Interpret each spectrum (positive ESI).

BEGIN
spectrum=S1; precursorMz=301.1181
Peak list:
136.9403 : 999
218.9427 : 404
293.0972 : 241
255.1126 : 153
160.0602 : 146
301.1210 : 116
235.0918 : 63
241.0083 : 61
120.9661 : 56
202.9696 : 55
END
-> Composition C16H17N2O4+; not identified further. A better scan would help confirm this. Much of the strong signal is not assigned to this ion. Retention 0.4 min.

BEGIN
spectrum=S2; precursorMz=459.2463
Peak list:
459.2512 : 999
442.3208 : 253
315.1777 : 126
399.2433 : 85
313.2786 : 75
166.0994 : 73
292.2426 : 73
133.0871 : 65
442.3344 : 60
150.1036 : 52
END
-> Ion formula probably C21H41NaO7P+. Another ion of the same compound would help confirm this. Retention 1.6 min.

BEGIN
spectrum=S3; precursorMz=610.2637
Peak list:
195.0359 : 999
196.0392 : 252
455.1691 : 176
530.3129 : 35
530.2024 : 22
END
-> Candidate ion formulas, none certain: C26H45NO13P+ 0.57. If right, neutral C26H44NO13P, [M+H]+. Retention 0.7 min.

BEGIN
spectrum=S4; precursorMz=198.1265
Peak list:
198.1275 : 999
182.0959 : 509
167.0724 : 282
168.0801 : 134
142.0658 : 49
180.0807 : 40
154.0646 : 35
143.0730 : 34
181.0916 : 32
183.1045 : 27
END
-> Ion C14H16N+, likely [M+H]+ of C14H15N; structure open. Estimated probability 0.83. Retention 0.6 min.
Peak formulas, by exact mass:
  m/z 198.1275 C14H16N+ precursor
  m/z 182.0959 C13H12N+
  m/z 154.0646 C11H8N+
  m/z 142.0658 C10H8N+

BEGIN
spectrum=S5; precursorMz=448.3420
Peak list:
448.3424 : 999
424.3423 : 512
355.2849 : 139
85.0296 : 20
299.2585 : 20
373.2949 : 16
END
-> Candidate ion formulas, none certain: C27H46NO4+ 0.86. If right, neutral C27H45NO4, [M+H]+. Retention 1.3 min.

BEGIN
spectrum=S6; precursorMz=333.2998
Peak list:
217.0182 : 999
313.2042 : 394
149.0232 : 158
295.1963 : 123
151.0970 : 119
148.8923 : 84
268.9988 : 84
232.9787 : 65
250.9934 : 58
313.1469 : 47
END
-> Composition C19H41O4+; not identified further. Another ion of the same compound would help confirm this. Much of the strong signal is not assigned to this ion. Retention 2.3 min.

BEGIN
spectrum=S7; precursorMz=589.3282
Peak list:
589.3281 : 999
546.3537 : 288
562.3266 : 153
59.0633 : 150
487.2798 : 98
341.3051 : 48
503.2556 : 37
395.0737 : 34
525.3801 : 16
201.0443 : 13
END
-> Ion formula probably C35H45N2O6+. Another ion of the same compound would help confirm this. Retention 2.2 min.

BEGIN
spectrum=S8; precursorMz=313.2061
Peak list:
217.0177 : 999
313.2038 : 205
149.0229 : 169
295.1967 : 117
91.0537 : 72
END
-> Precursor loses H2O to 295.1967. Low-mass fragments fit 91.0537 C7H7+. Retention 2.3 min.

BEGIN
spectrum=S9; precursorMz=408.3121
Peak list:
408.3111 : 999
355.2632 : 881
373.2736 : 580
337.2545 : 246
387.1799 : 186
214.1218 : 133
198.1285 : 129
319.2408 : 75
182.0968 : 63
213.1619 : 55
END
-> Likely 7alpha-hydroxy-3-oxo-5beta-cholan-24-oate, CC(CCC(=O)O)C1CCC2C3C(O)CC4CC(=O)CCC4(C)C3CCC12C or a close isomer (C24H38O4, [M+NH4]+). Likely class: Steroids and steroid derivatives. Estimated probability 0.79. Retention 0.6 min.
Candidates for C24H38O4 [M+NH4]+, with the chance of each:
  12alpha-hydroxy-3-oxo-5beta-cholan-24-oate, CC(CCC(=O)O)C1CCC2C3CCC4CC(=O)CCC4(C)C3CC(O)C12C: 28%
  7alpha-hydroxy-3-oxo-5beta-cholan-24-oate, CC(CCC(=O)O)C1CCC2C3C(O)CC4CC(=O)CCC4(C)C3CCC12C: 21%
  CC(CCC(=O)O)C1CCC2C3CC(=O)C4CC(O)CCC4(C)C3CCC12C: 3%
  other: 48%
Peak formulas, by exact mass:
  m/z 408.3111 C24H42NO4+ precursor
  m/z 373.2736 C24H37O3+
  m/z 355.2632 C24H35O2+
  m/z 337.2545 C24H33O+
  m/z 214.1218 C14H16NO+
  m/z 198.1285 C14H16N+
  m/z 182.0968 C13H12N+

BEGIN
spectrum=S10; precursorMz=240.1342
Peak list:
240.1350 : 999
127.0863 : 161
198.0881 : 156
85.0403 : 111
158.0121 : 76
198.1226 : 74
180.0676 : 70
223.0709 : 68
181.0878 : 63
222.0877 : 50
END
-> Precursor loses C2H2O to 198.1226, C3H6 to 198.0881. Low-mass fragments fit 85.0403 C3H5N2O+. Retention 0.3 min.

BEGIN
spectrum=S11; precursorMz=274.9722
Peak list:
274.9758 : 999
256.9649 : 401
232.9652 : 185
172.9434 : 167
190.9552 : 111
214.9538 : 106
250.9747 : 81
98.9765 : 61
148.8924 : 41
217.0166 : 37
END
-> Likely inorganic or metal-containing ion. Estimated probability 0.80. Retention 0.2 min.

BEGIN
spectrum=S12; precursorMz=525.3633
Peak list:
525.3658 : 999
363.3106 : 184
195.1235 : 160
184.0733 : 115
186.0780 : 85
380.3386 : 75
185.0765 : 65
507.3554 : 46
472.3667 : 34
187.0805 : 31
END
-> Precursor loses C6H10O5 to 363.3106. Retention 1.8 min.

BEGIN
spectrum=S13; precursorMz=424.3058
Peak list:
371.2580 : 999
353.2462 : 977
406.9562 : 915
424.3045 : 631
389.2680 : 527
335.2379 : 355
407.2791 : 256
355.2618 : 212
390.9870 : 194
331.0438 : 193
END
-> [M+NH4]+ of C24H38O5; a weak lead is 3-alpha-7-beta-12-keto, CC(CCC(=O)O)C1CCC2C3C(O)CC4CC(O)CCC4(C)C3CC(=O)C12C or something close to it. Retention 0.5 min.

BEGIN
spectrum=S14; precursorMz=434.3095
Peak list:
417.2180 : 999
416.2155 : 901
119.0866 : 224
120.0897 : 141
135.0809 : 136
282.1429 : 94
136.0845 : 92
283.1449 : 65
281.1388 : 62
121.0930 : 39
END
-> Low-mass fragments fit 135.0809 C9H11O+, 119.0866 C9H11+. Retention 0.6 min.

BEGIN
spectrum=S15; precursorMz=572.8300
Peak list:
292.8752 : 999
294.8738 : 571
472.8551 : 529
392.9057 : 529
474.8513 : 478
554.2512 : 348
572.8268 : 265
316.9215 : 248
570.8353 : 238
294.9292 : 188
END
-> Likely inorganic or metal-containing ion. Estimated probability 0.80. Retention 0.4 min.

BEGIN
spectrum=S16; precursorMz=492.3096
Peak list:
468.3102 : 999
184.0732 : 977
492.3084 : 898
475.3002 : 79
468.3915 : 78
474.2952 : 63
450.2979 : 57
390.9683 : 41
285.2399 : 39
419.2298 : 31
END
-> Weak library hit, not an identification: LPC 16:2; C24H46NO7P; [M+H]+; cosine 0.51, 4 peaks. Retention 0.9 min.

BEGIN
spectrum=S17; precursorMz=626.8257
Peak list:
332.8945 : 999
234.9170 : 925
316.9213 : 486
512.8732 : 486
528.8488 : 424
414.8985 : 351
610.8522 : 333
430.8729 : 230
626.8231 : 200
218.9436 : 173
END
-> Likely inorganic or metal-containing ion. Estimated probability 0.80. Retention 0.5 min.

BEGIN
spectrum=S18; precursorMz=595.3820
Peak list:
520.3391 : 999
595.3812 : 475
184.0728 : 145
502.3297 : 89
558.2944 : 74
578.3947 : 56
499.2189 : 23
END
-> [M+Na]+ of C31H56O9; a weak lead is CCCCCCCCCc1ccc(OCCOCCOCCOCCOCCOCCOCCOCCO)cc1 or something close to it. Another ion of the same compound would help confirm this. Estimated probability 0.51. Retention 1.4 min.
Peak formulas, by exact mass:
  m/z 595.3812 C31H56NaO9+ precursor
  m/z 184.0728 C9H12O4+•

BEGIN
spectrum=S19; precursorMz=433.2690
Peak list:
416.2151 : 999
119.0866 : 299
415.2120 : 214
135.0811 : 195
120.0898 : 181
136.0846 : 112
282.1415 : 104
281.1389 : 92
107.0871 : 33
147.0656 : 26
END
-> Low-mass fragments fit 135.0811 C9H11O+, 119.0866 C9H11+. Retention 0.6 min.

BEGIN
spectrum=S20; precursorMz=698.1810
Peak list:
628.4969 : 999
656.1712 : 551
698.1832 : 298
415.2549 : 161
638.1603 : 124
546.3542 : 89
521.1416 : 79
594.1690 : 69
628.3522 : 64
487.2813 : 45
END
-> Precursor loses C2H2O to 656.1712, C2H4O2 to 638.1603. Retention 2.3 min.

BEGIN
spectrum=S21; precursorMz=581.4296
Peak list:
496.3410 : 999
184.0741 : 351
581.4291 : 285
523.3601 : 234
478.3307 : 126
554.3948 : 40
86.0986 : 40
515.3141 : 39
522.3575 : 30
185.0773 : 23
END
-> Candidate ion formulas, none certain: C29H62N2O7P+ 0.23. Retention 1.6 min.

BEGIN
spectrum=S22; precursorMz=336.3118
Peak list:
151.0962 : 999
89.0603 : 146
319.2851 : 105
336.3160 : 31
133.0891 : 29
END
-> Likely Triethylene Glycol Monododecyl Ether, CCCCCCCCCCCCOCCOCCOCCO or a close isomer (C18H38O4, [M+NH4]+). Likely class: Organooxygen compounds. Estimated probability 0.80. Retention 1.8 min.
Candidates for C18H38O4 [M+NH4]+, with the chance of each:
  Triethylene Glycol Monododecyl Ether, CCCCCCCCCCCCOCCOCCOCCO: 80%
  2-[2-[2-(10-methylundecoxy)ethoxy]ethoxy]ethanol, CC(C)CCCCCCCCCOCCOCCOCCO: 3%
  other: 17%
Peak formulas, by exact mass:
  m/z 319.2851 C18H39O4+
  m/z 151.0962 C6H15O4+

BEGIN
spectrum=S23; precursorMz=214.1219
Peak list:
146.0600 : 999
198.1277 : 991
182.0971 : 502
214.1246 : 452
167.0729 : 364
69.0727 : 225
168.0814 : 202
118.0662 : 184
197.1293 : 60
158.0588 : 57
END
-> Precursor loses C5H8 to 146.0600. Candidate ion formulas, none certain: C14H16NO+ 0.89. If right, neutral C14H15NO, [M+H]+. Assuming C14H16NO+: fragments: 182.0971 C13H12N+, 168.0814 C12H10N+, 146.0600 C9H8NO+, 118.0662 C8H8N+. Retention 0.6 min.

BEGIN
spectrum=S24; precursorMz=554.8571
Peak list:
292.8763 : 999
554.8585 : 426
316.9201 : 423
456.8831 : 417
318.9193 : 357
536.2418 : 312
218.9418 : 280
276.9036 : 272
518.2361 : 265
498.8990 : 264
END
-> Likely inorganic or metal-containing ion. Estimated probability 0.65. Retention 0.4 min.

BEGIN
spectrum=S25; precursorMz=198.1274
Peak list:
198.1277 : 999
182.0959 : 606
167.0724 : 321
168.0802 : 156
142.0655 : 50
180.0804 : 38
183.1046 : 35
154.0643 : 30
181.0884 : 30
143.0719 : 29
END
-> Ion C14H16N+, likely [M+H]+ of C14H15N; structure open. Estimated probability 0.83. Retention 1.1 min.
Peak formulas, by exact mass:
  m/z 198.1277 C14H16N+ precursor
  m/z 182.0959 C13H12N+
  m/z 168.0802 C12H10N+
  m/z 142.0655 C10H8N+

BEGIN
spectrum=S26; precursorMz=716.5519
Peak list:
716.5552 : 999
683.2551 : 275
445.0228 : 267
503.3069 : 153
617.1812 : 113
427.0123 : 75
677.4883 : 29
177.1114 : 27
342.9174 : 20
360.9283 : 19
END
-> Ion formula probably C36H78NO12+. A better scan would help confirm this. Retention 2.2 min.

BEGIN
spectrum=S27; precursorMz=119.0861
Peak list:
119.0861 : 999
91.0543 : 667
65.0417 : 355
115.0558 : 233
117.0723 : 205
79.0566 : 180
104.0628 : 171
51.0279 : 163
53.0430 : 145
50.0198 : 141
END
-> Ion formula probably C9H11+. A better scan would help confirm this. Retention 0.6 min.

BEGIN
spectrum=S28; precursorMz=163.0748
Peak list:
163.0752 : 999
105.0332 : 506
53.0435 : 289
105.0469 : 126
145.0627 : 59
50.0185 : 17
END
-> Ion formula probably C10H11O2+. A better scan would help confirm this. Estimated probability 0.86. Retention 0.5 min.
Candidates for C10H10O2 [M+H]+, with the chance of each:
  Allyl benzoate, C=CCOC(=O)c1ccccc1: 14%
  2-(oxiran-2-yl)-1-phenylethanone, O=C(CC1CO1)c1ccccc1: 5%
  other: 81%
Peak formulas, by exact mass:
  m/z 163.0752 C10H11O2+ precursor
  m/z 105.0332 C7H5O+

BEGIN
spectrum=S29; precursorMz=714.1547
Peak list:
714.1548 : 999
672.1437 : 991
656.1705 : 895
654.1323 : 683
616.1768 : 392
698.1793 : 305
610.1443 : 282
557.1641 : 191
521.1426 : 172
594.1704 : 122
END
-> Precursor loses C2H2O to 672.1437, C2H4O2 to 654.1323, H3PO4 to 616.1768. Retention 0.8 min.

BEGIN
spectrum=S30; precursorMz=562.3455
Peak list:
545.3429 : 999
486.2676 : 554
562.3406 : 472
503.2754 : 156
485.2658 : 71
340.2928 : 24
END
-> Ion formula probably C26H54NNaO8P+. Another ion of the same compound would help confirm this. Retention 1.9 min.

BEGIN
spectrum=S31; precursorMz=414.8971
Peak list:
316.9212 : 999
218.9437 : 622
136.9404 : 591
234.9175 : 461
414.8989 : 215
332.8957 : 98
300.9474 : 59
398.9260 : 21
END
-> Likely inorganic or metal-containing ion. Estimated probability 0.80. Retention 0.4 min.

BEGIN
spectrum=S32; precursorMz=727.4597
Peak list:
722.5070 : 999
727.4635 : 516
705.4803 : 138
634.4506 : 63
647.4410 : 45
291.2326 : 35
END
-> Ion formula probably C37H68NaO12+. Another ion of the same compound would help confirm this. Much of the strong signal is not assigned to this ion. Retention 1.4 min.

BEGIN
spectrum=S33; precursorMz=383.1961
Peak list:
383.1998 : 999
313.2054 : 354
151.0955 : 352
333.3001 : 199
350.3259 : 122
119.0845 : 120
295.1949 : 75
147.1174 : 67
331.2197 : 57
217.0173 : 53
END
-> Low-mass fragments fit 147.1174 C11H15+. Retention 2.3 min.

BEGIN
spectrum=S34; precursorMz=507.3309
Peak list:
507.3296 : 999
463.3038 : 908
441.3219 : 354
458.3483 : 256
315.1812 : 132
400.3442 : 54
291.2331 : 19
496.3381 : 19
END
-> Ion C27H48NaO7+, likely [M+Na]+ of C27H48O7; structure open. Another ion of the same compound would help confirm this. Estimated probability 0.72. Retention 1.5 min.
Peak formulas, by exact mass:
  m/z 507.3296 C27H48NaO7+ precursor
  m/z 315.1812 C16H27O6+

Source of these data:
Species: Mus musculus
Time: 10.4 months of age
Method: QTOF positive mode
Material: plasma
Treatment: Mediterranean diet (maternal)
Data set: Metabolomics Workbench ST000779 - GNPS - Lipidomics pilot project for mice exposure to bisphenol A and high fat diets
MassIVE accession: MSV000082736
